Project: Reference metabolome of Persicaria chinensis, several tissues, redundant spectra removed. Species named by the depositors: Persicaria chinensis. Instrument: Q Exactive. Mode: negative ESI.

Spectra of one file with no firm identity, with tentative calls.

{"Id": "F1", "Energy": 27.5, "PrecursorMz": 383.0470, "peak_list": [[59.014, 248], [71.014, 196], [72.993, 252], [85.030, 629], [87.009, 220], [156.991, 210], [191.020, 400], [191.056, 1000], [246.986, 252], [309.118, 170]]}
Low-mass fragments fit 87.009 C3H3O3-, 85.030 C4H5O2-, 72.993 C2HO3-, 71.014 C3H3O2-, 59.014 C2H3O2-.

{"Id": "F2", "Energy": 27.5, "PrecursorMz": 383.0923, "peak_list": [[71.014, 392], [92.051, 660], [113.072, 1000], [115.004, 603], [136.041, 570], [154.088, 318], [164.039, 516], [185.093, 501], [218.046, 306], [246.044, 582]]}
Candidate ion formulas, none certain: C16H19N2O7S- (score 0.83, explains 91%). Top candidate: [M-H]- of C16H20N2O7S. Assuming C16H19N2O7S-: assigned ions: 246.044 C9H12NO5S-, 218.046 C11H8NO4-, 185.093 C8H13N2O3-, 164.039 C5H10NO3S-, 154.088 C8H12NO2-, 136.041 C7H6NO2-, 115.004 C4H3O4-, 113.072 C5H9N2O-, 92.051 C6H6N-, 71.014 C3H3O2-.

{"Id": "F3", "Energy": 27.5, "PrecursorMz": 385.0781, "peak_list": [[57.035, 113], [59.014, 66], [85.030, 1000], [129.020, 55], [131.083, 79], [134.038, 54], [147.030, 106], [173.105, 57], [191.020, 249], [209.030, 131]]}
[M-H]- of C16H18O11, probably O-Feruloylgalactaric acid, COc1cc(C=CC(=O)OC(C(=O)O)C(O)C(O)C(O)C(=O)O)ccc1O. Likely class: Organooxygen compounds.
Assigned peaks: 57.035 C3H5O- | 59.014 C2H3O2- acetate or sugar cross-ring ion | 85.030 C4H5O2- | 129.020 C5H5O4- | 147.030 C5H7O5- | 191.020 C6H7O7- (piece *C(C(=O)O)C(O)C(O)C(O)C(=O)O) | 209.030 C6H9O8- (piece *OC(C(=O)O)C(O)C(O)C(O)C(=O)O)
Candidates for C16H18O11 [M-H]-, with the chance of each: O-Feruloylgalactaric acid, COc1cc(C=CC(=O)OC(C(=O)O)C(O)C(O)C(O)C(=O)O)ccc1O 82% | other 18%

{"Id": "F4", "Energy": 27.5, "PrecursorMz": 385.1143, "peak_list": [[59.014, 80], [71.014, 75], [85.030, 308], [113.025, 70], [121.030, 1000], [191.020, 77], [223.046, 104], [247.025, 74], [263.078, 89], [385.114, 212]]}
[M-H]- of C17H22O10; a weak lead is COC1C(C(=O)O)OC(OCC(O)COC(=O)c2ccccc2)C(O)C1O or something close to it. Likely class: Organooxygen compounds.
Assigned peaks: 59.014 C2H3O2- | 71.014 C3H3O2- | 85.030 C4H5O2- | 113.025 C5H5O3- | 121.030 C7H5O2- | 191.020 C6H7O7- | 223.046 C7H11O8- | 263.078 C10H15O8- | 385.114 C17H21O10- precursor

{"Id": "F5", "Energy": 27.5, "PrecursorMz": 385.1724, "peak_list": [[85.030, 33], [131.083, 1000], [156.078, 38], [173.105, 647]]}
Low-mass fragments fit 173.105 C6H13N4O2-, 131.083 C5H11N2O2-. Candidate ion formulas, none certain: C16H25N4O7- (score 0.22, explains 85%).

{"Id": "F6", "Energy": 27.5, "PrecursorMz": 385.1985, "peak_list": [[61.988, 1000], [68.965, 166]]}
Tentative composition C18H29N2O7-.

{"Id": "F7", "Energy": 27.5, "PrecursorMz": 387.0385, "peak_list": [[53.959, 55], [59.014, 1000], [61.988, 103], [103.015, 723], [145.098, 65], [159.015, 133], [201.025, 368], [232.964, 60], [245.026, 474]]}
Low-mass fragments fit 145.098 C6H13N2O2-, 59.014 C2H3O2-.

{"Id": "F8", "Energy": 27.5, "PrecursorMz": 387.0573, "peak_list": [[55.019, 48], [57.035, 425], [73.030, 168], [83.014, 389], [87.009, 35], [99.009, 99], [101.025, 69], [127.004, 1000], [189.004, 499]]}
Low-mass fragments fit 127.004 C5H3O4-, 101.025 C4H5O3-, 99.009 C4H3O3-, 83.014 C4H3O2-, 73.030 C3H5O2-, 57.035 C3H5O-.

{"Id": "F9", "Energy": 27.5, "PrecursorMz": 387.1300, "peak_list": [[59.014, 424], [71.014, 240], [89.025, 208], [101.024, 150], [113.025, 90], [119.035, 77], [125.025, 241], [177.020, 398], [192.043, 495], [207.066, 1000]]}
[M-H]- of C17H24O10; a weak lead is COc1cc(C(=O)CCOC2OC(CO)C(O)C(O)C2O)cc(OC)c1O or something close to it.
Assigned peaks: 59.014 C2H3O2- | 71.014 C3H3O2- | 89.025 C3H5O3- | 101.024 C4H5O3- | 113.025 C5H5O3- | 119.035 C4H7O4- | 125.025 C6H5O3- | 177.020 C9H5O4- | 192.043 C10H8O4-• | 207.066 C11H11O4-
Candidates for C17H24O10 [M-H]-, with the chance of each: COc1cc(C(=O)CCOC2OC(CO)C(O)C(O)C2O)cc(OC)c1O 20% | other 80%

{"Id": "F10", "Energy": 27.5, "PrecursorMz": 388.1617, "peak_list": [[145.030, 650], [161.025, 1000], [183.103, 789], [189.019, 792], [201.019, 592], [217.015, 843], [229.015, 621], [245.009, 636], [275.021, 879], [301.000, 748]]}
Tentative composition C17H26NO9-.
Assigned peaks: 145.030 C9H5O2- | 161.025 C9H5O3- | 183.103 C10H15O3-

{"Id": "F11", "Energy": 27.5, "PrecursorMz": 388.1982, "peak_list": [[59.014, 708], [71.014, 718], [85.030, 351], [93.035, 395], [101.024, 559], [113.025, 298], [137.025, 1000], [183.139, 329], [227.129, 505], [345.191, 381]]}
Tentative composition C18H30NO8-.
Assigned peaks: 59.014 C2H3O2- | 71.014 C3H3O2- | 85.030 C4H5O2- | 93.035 C6H5O- | 101.024 C4H5O3- | 113.025 C5H5O3- | 137.025 C7H5O3- | 183.139 C11H19O2- | 227.129 C12H19O4-

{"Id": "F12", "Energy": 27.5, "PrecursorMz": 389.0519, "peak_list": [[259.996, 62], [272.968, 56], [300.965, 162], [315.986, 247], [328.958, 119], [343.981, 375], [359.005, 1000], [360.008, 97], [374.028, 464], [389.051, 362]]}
C18H13O10-; most likely C18H14O10 as [M-H]-. No structure assigned.
Assigned peaks: 374.028 C17H10O10-• | 389.051 C18H13O10- precursor
Candidates for C18H14O10 [M-H]-, with the chance of each: COc1c(OC)c2oc(=O)c3c(OC)c(O)c(OC)c4oc(=O)c(c1O)c2c43 16% | other 84%

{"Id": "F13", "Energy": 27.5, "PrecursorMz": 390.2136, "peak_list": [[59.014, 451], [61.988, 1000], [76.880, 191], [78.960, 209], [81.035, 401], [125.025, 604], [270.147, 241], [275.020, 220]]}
Tentative composition C18H32NO8-.
Assigned peaks: 59.014 C2H3O2- | 81.035 C5H5O- | 125.025 C6H5O3-

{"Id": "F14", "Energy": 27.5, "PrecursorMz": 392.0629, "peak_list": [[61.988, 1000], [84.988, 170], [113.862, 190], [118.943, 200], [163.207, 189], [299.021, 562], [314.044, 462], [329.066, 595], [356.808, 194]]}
Candidate ion formulas, none certain: C17H14NO10- (score 0.81, explains 60%).

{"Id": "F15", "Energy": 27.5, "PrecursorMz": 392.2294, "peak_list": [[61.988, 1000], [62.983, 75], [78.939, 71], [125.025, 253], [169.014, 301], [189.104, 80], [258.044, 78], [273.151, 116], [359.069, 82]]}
Tentative composition C18H34NO8-.
Assigned peaks: 125.025 C6H5O3- | 169.014 C7H5O5-

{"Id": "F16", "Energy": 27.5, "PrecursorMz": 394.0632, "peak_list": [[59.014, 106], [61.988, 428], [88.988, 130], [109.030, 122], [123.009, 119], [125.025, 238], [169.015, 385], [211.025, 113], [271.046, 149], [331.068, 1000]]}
Low-mass fragments fit 125.025 C6H5O3-, 109.030 C6H5O2-, 59.014 C2H3O2-.

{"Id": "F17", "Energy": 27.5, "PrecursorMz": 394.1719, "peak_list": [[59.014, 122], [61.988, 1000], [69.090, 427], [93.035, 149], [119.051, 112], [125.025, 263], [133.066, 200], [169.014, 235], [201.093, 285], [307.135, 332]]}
Low-mass fragments fit 93.035 C6H5O-, 59.014 C2H3O2-.

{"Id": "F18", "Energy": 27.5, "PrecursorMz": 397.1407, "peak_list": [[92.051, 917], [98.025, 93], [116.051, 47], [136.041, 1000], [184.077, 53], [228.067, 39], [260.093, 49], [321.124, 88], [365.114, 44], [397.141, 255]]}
C21H21N2O6-; most likely C21H22N2O6 as [M-H]-. No structure assigned.
Assigned peaks: 92.051 C6H6N- | 98.025 C4H4NO2- | 116.051 C8H6N- | 136.041 C7H6NO2- | 184.077 C12H10NO- | 260.093 C14H14NO4- | 321.124 C19H17N2O3- loss of C2H4O3 | 365.114 C20H17N2O5- loss of CH4O | 397.141 C21H21N2O6- precursor

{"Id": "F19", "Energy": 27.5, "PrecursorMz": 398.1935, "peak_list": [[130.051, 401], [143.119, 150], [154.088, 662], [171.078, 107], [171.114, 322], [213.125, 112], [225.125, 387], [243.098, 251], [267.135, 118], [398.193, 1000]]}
Tentative composition C18H28N3O7-.
Assigned peaks: 130.051 C5H8NO3- | 143.119 C7H15N2O- | 154.088 C8H12NO2- | 171.078 C7H11N2O3- | 171.114 C8H15N2O2- | 213.125 C10H17N2O3- | 225.125 C11H17N2O3- | 243.098 C10H15N2O5- | 267.135 C13H19N2O4- | 398.193 C18H28N3O7- precursor

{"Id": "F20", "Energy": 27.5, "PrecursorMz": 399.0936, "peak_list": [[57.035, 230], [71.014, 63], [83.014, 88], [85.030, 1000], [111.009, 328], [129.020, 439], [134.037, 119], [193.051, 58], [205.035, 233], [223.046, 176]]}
[M-H]- of C17H20O11; a weak lead is COc1cc(C=CC(=O)OC(C(=O)O)C(O)C(OC)C(O)C(=O)O)ccc1O or something close to it.
Assigned peaks: 57.035 C3H5O- | 71.014 C3H3O2- | 83.014 C4H3O2- | 85.030 C4H5O2- | 111.009 C5H3O3- | 129.020 C5H5O4- | 134.037 C8H6O2-• | 193.051 C10H9O4- | 205.035 C7H9O7- | 223.046 C7H11O8-
Candidates for C17H20O11 [M-H]-, with the chance of each: COc1cc(C=CC(=O)OC(C(=O)O)C(O)C(OC)C(O)C(=O)O)ccc1O 23% | other 77%

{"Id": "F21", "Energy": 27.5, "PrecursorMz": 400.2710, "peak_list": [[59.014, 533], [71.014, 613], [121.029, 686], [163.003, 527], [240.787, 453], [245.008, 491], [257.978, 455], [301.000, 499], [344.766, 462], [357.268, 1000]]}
Tentative composition C21H38NO6-. Much of the strong signal is not assigned to this ion.

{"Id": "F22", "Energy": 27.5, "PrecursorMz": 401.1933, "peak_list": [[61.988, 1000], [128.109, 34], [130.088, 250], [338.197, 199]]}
Tentative composition C18H29N2O8-.
Assigned peaks: 130.088 C6H12NO2-

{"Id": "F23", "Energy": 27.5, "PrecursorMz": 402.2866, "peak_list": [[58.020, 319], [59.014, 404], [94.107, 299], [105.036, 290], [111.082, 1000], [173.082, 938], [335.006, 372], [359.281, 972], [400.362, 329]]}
Tentative composition C21H40NO6-.
Assigned peaks: 59.014 C2H3O2- | 111.082 C7H11O- | 173.082 C8H13O4- | 359.281 C20H39O5- loss of HNCO

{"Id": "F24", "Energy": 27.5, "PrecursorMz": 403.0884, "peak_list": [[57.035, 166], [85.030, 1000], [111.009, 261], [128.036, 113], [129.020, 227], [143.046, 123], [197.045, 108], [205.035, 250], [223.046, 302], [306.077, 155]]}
Tentative composition C16H19O12-.
Assigned peaks: 57.035 C3H5O- | 85.030 C4H5O2- | 111.009 C5H3O3- | 129.020 C5H5O4- | 197.045 C9H9O5- | 205.035 C7H9O7- | 223.046 C7H11O8-

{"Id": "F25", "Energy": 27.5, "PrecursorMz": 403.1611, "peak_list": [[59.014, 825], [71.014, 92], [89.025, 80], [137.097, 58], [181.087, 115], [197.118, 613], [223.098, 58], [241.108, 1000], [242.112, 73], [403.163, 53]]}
[M-H]- of C18H28O10; a weak lead is CC(=CC=CCC(C)C(O)CC(=O)O)C(=O)OC1OC(CO)C(O)C(O)C1O or something close to it.
Assigned peaks: 59.014 C2H3O2- | 71.014 C3H3O2- | 89.025 C3H5O3- | 137.097 C9H13O- | 181.087 C10H13O3- | 197.118 C11H17O3- | 223.098 C12H15O4- | 241.108 C12H17O5- | 403.163 C18H27O10- precursor

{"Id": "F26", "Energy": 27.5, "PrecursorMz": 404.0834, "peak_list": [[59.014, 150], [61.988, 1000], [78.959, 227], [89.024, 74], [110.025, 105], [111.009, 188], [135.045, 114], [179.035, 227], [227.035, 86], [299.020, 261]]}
Candidate ion formulas, none certain: C15H18NO12- (score 0.86, explains 79%). Assuming C15H18NO12-: assigned ions: 227.035 C13H7O4-, 179.035 C9H7O4-, 135.045 C8H7O2-, 111.009 C5H3O3-, 110.025 C5H4NO2-, 89.024 C3H5O3-, 59.014 C2H3O2-.

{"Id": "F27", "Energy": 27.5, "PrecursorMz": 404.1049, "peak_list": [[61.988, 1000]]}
Tentative composition C12H22NO14-.

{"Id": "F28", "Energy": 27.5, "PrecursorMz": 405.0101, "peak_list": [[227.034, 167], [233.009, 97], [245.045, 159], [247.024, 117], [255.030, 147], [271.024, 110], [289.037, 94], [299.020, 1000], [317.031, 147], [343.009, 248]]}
Tentative composition C17H9O12-.
Assigned peaks: 227.034 C13H7O4- | 289.037 C14H9O7- | 317.031 C15H9O8- loss of C2O4

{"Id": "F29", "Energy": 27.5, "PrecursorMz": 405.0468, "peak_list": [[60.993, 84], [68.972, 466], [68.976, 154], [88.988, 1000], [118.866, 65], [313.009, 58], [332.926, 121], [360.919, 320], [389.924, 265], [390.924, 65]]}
Tentative composition C18H13O11-. Much of the strong signal is not assigned to this ion.

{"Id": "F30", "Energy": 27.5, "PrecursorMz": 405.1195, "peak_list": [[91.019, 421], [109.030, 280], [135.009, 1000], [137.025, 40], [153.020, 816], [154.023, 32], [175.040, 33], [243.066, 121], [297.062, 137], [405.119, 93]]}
[M-H]- of C20H22O9; a weak lead is O=C(OCc1ccccc1)c1ccc(OC2OC(CO)C(O)C(O)C2O)cc1O or something close to it.
Assigned peaks: 109.030 C6H5O2- | 137.025 C7H5O3- | 153.020 C7H5O4- | 243.066 C14H11O4- | 297.062 C13H13O8- | 405.119 C20H21O9- precursor
Candidates for C20H22O9 [M-H]-, with the chance of each: O=C(OCc1ccccc1)c1c(O)cccc1OC1OC(CO)C(O)C(O)C1O 30% | O=C(OCc1ccccc1)c1ccc(OC2OC(CO)C(O)C(O)C2O)cc1O 3% | trichocarpin, O=C(OCc1ccccc1)c1cc(O)ccc1OC1OC(CO)C(O)C(O)C1O 3% | other 64%

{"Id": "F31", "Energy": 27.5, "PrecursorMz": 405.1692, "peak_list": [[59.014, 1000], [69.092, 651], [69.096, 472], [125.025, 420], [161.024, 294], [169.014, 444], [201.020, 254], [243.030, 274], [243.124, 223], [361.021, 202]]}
Low-mass fragments fit 125.025 C6H5O3-, 59.014 C2H3O2-.

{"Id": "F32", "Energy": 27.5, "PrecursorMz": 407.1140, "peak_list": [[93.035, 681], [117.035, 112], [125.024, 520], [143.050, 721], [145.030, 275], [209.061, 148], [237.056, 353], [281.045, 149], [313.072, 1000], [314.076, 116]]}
Tentative composition C23H19O7-.
Assigned peaks: 93.035 C6H5O- | 117.035 C8H5O- | 125.024 C6H5O3- | 143.050 C10H7O- | 145.030 C9H5O2- | 209.061 C14H9O2- | 237.056 C15H9O3- | 281.045 C16H9O5- | 313.072 C17H13O6- loss of C6H6O

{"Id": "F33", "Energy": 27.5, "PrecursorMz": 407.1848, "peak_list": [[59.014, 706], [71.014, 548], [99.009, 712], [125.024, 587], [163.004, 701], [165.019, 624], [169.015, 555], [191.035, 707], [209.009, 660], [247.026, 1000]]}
Low-mass fragments fit 125.024 C6H5O3-, 99.009 C4H3O3-, 71.014 C3H3O2-, 59.014 C2H3O2-.

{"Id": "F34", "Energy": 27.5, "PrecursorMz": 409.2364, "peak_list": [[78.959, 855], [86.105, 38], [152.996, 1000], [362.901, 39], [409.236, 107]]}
Likely the lipid LPA 16:0 (C19H39O7P, [M-H]-).
Assigned peaks: 78.959 O3P- | 152.996 C3H6O5P- | 409.236 C19H38O7P- precursor
